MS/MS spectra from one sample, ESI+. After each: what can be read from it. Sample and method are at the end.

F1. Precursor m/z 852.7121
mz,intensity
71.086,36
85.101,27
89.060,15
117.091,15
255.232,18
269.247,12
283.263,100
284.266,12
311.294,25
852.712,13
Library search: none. No formula scored well. Low-mass fragments fit 117.091 C6H13O2+, 89.060 C4H9O2+, 85.101 C6H13+, 71.086 C5H11+. Possible markers: 89.060 (polyethylene glycol unit). Eluted at 709 s.

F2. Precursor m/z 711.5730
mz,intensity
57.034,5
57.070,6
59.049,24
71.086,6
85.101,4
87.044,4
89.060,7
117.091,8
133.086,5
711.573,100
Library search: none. No formula scored well. Low-mass fragments fit 133.086 C6H13O3+, 117.091 C6H13O2+, 89.060 C4H9O2+, 85.101 C6H13+, 71.086 C5H11+, 59.049 C3H7O+, 57.070 C4H9+, 57.034 C3H5O+. Possible markers: 133.086 (polyethylene glycol unit), 89.060 (polyethylene glycol unit). Eluted at 710 s.

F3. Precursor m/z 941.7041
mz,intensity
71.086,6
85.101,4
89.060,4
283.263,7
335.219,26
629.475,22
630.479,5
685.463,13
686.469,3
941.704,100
C55H98NaO10+; most likely C55H98O10 as [M+Na]+. No structure assigned. Confidence 0.87. Eluted at 710 s.

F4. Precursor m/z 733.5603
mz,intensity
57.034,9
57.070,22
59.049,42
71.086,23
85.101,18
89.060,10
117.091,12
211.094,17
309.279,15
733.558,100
Tentative composition C42H78NaO8+. Another ion of the same compound would help confirm this. Confidence 0.51. Eluted at 713 s.

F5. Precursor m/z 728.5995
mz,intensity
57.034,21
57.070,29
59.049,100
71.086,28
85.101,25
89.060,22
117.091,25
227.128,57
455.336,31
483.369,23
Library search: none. No formula scored well. Low-mass fragments fit 117.091 C6H13O2+, 89.060 C4H9O2+, 85.101 C6H13+, 71.086 C5H11+, 59.049 C3H7O+, 57.070 C4H9+, 57.034 C3H5O+. Possible markers: 89.060 (polyethylene glycol unit). Eluted at 713 s.

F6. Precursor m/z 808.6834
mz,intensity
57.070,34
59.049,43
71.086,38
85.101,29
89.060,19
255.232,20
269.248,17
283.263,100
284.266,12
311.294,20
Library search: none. No formula scored well. Low-mass fragments fit 89.060 C4H9O2+, 85.101 C6H13+, 71.086 C5H11+, 59.049 C3H7O+, 57.070 C4H9+. Possible markers: 89.060 (polyethylene glycol unit). Eluted at 715 s.

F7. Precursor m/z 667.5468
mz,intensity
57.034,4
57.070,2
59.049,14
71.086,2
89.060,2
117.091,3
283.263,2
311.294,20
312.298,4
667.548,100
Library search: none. No formula scored well. Low-mass fragments fit 117.091 C6H13O2+, 89.060 C4H9O2+, 71.086 C5H11+, 59.049 C3H7O+, 57.070 C4H9+, 57.034 C3H5O+. Eluted at 716 s.

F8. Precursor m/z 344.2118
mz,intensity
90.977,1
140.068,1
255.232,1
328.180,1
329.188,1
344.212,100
Tentative composition C23H26N3+. Eluted at 725 s.

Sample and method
Source given for the study: built environment
Mass spectrometer: Q Exactive
Setting: office building
Surface location: microwave handle
Extract: 50% ethanol
Material: metal surface swab
Method: C18 positive ESI Q Exactive Plus
Study: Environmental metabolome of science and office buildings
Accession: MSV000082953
